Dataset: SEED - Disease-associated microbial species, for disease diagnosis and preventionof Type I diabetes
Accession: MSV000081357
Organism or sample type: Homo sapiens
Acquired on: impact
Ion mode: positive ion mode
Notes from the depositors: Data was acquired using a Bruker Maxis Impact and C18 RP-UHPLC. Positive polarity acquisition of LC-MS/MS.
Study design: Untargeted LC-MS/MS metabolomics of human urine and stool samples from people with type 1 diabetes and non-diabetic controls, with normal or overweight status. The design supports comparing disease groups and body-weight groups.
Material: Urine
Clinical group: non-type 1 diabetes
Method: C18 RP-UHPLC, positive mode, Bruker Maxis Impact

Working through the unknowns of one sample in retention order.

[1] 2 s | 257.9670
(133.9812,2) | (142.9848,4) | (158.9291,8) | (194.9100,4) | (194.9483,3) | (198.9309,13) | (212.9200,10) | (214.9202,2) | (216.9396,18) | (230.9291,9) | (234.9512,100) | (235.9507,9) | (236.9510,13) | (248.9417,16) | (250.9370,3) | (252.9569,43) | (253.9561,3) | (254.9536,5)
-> Reads as inorganic or metal-containing ion.

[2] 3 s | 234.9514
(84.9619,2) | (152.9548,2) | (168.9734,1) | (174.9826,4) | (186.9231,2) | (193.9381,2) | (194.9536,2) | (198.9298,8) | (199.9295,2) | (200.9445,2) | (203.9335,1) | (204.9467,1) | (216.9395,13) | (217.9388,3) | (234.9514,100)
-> Reads as inorganic or metal-containing ion.

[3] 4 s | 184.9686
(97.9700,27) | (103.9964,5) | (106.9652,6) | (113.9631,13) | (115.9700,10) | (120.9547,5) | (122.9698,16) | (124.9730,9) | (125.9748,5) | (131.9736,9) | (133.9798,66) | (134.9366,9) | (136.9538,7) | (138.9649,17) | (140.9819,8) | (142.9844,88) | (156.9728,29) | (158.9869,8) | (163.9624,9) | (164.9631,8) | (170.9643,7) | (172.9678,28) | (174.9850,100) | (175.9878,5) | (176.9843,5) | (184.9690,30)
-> Reads as inorganic or metal-containing ion.

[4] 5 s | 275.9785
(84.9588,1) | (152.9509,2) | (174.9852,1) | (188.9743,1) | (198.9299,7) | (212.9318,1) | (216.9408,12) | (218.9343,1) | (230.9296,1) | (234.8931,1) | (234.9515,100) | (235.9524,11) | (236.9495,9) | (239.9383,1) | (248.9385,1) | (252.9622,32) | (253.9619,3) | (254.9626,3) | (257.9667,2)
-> Reads as inorganic or metal-containing ion.

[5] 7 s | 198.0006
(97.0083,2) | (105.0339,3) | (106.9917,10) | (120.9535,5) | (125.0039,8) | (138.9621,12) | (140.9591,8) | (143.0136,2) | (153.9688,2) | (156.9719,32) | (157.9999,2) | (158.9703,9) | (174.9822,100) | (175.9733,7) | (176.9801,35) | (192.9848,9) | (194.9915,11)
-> Reads as inorganic or metal-containing ion.

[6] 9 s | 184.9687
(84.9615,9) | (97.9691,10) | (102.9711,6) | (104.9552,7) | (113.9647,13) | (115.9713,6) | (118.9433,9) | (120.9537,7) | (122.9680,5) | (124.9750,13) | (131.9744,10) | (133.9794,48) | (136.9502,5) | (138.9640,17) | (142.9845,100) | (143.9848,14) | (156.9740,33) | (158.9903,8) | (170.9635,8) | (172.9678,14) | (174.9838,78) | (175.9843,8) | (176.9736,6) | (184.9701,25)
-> Reads as inorganic or metal-containing ion.

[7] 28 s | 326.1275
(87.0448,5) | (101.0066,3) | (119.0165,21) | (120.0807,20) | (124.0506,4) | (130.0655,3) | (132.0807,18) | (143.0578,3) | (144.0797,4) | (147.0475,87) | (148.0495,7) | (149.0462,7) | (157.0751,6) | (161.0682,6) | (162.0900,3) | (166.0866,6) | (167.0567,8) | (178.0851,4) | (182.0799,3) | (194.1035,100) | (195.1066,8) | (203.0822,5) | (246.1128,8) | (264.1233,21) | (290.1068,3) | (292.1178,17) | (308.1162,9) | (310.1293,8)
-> Likely formula C12H23NO7S ([M+H]+, ion C12H24NO7S+). A better scan would help confirm this.
Peaks: 308.1162 = C12H22NO6S+ loss of H2O; 194.1035 = C7H16NO5+; 166.0866 = C9H12NO2+; 147.0475 = C6H11O2S+; 132.0807 = C9H10N+; 120.0807 = C8H10N+; 119.0165 = C4H7O2S+; 87.0448 = C4H7O2+

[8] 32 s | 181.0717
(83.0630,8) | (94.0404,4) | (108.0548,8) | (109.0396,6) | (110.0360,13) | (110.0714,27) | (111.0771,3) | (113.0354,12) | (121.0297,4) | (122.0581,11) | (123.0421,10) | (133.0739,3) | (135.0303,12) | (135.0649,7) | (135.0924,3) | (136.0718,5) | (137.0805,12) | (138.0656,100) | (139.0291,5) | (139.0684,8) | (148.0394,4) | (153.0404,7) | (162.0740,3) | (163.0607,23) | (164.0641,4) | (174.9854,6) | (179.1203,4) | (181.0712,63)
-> Likely Theobromine, Cn1cnc2c1c(=O)[nH]c(=O)n2C (C7H8N4O2, [M+H]+).
Peaks: 181.0712 = precursor; 153.0404 = C5H5N4O2+ loss of C2H4; 138.0656 = C6H8N3O+ loss of HNCO; 135.0303 = C5H3N4O+ loss of C2H6O; 123.0421 = C5H5N3O+•; 122.0581 = C5H6N4+•; 113.0354 = C4H5N2O2+ loss of C3H4N2; 110.0714 = C5H8N3+ loss of C2HNO2; 109.0396 = C5H5N2O+ loss of C2H4N2O; 108.0548 = C5H6N3+ loss of C2H3NO2
Candidates for C7H8N4O2 [M+H]+, with the chance of each: Theobromine, Cn1cnc2c1c(=O)[nH]c(=O)n2C, p=0.81; other, p=0.19

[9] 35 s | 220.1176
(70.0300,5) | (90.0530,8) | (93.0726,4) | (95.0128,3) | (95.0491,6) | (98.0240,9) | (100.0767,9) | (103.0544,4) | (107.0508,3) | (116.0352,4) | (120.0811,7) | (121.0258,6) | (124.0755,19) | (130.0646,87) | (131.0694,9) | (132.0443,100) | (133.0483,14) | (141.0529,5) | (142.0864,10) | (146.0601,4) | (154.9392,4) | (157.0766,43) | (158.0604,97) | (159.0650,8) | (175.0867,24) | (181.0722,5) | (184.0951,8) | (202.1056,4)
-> Likely pantothenic acid, CC(C)(CO)C(O)C(=O)NCCC(=O)O (C9H17NO5, [M+H]+). A better scan would help confirm this.
Peaks: 142.0864 = C7H12NO2+ loss of C2H6O3; 132.0443 = C8H6NO+ loss of CH12O4; 130.0646 = C9H8N+ loss of H10O5; 124.0755 = C7H10NO+ loss of C2H8O4; 120.0811 = C8H10N+; 116.0352 = C4H6NO3+ (*C(=O)NCCC(=O)O); 103.0544 = C8H7+; 100.0767 = C5H10NO+; 98.0240 = C4H4NO2+; 95.0491 = C6H7O+
Candidates for C9H17NO5 [M+H]+, with the chance of each: pantothenic acid, CC(C)(CO)C(O)C(=O)NCCC(=O)O, p=0.76; 3-[(3,5-dihydroxy-3-methylpentanoyl)amino]propanoic acid, CC(O)(CCO)CC(=O)NCCC(=O)O, p=0.03; other, p=0.21

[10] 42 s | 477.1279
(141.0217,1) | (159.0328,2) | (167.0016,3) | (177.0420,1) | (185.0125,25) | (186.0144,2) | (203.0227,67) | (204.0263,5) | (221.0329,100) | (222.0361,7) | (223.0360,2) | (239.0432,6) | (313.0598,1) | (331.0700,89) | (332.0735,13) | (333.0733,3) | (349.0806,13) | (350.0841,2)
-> Reads as metal adduct ion.

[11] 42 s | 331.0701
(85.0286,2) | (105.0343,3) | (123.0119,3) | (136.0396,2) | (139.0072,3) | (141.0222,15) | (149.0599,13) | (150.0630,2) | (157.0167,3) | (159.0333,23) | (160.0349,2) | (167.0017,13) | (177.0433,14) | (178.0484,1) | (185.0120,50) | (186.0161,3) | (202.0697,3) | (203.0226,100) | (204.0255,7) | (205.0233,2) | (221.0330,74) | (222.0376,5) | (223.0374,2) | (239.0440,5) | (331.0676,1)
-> Reads as metal adduct ion.

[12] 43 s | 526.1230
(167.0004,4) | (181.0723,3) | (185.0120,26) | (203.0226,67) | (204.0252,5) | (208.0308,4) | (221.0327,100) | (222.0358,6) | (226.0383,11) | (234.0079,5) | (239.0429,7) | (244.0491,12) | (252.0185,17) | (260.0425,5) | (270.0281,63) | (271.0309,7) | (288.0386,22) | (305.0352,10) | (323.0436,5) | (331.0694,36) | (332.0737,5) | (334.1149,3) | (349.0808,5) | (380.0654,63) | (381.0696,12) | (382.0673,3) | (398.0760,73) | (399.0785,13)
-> Losses from the precursor: C6H10O4 to 380.0654. Candidate ion formulas, none certain: C19H28NO14S+ 0.19.

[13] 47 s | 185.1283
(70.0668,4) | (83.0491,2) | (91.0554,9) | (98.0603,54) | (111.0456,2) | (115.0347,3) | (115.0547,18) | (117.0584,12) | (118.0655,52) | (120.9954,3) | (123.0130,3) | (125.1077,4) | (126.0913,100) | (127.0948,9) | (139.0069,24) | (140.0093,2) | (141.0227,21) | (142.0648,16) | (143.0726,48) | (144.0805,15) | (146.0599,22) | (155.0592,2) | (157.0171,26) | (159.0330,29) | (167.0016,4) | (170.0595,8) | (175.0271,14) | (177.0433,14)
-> Tentative composition C9H17N2O2+. A better scan would help confirm this. Much of the strong signal is not assigned to this ion.

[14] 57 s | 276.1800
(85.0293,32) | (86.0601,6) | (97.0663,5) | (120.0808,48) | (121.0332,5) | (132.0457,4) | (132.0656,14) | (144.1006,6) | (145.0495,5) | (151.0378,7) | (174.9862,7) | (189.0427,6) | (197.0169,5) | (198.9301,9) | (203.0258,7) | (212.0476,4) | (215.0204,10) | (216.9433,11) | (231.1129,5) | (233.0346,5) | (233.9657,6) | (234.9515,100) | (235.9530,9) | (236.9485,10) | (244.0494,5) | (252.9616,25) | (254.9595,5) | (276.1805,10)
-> Composition C13H26NO5+; not identified further. A better scan would help confirm this. Much of the strong signal is not assigned to this ion.

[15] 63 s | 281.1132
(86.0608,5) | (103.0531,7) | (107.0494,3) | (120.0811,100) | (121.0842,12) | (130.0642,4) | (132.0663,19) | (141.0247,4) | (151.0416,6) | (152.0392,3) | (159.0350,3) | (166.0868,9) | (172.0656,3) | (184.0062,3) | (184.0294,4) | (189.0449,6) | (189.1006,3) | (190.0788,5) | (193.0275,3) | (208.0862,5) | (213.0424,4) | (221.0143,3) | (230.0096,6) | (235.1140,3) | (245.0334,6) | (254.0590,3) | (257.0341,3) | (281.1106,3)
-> Likely formula C13H16N2O5 ([M+H]+, ion C13H17N2O5+). Likely class: Carboxylic acids and derivatives. A better scan would help confirm this.
Peaks: 281.1106 = precursor; 166.0868 = C9H12NO2+; 132.0663 = C5H10NO3+; 120.0811 = C8H10N+; 86.0608 = C4H8NO+
Candidates for C13H16N2O5 [M+H]+, with the chance of each: Asp-Phe, NC(CC(=O)O)C(=O)NC(Cc1ccccc1)C(=O)O, p=0.24; H-phe-asp-oh, NC(Cc1ccccc1)C(=O)NC(CC(=O)O)C(=O)O, p=0.11; beta-aspartyl-phenylalanine, NC(CC(=O)NC(Cc1ccccc1)C(=O)O)C(=O)O, p=0.11; O=C(O)NCCC(=O)NC(Cc1ccccc1)C(=O)O (in silico), p=0.04; other, p=0.50

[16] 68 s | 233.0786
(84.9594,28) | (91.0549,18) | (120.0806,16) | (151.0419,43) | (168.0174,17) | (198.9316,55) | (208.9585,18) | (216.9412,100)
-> Reads as inorganic or metal-containing ion. A better scan would help confirm this.

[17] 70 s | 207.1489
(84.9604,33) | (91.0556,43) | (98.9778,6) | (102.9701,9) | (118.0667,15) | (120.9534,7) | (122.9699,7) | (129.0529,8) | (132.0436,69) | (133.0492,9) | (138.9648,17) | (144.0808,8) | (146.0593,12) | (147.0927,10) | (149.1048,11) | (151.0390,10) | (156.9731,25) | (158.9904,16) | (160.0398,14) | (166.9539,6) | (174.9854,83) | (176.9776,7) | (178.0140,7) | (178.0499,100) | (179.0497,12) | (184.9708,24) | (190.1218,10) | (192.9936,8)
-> Losses from the precursor: NH3 to 190.1218.

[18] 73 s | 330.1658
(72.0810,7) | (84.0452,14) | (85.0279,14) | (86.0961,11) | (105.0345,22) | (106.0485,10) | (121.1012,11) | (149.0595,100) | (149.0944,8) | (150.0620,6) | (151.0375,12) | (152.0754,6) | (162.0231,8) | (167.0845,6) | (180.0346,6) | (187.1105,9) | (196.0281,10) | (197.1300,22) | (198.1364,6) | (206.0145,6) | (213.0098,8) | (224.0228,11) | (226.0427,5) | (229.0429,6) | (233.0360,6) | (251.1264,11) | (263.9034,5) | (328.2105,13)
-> Low-mass fragments fit 121.1012 C9H13+, 86.0961 C5H12N+, 85.0279 C4H5O2+, 84.0452 C4H6NO+, 72.0810 C4H10N+.

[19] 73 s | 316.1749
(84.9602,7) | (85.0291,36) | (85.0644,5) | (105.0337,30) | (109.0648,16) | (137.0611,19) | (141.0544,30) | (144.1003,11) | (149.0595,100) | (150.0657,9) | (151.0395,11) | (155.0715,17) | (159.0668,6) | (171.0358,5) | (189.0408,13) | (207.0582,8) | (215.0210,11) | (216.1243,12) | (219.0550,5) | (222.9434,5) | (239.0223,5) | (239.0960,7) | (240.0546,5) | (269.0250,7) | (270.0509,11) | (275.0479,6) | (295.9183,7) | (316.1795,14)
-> Tentative composition C15H26NO6+.
Peaks: 316.1795 = precursor; 216.1243 = C10H18NO4+; 151.0395 = C8H7O3+; 149.0595 = C9H9O2+; 141.0544 = C7H9O3+; 109.0648 = C7H9O+; 105.0337 = C7H5O+; 85.0644 = C5H9O+; 85.0291 = C4H5O2+
Candidates for C15H22O6 [M+NH4]+, with the chance of each: 2-[2-[2-(2-hydroxyethoxy)ethoxy]ethoxy]ethyl benzoate, O=C(OCCOCCOCCOCCO)c1ccccc1, p=0.14; other, p=0.86
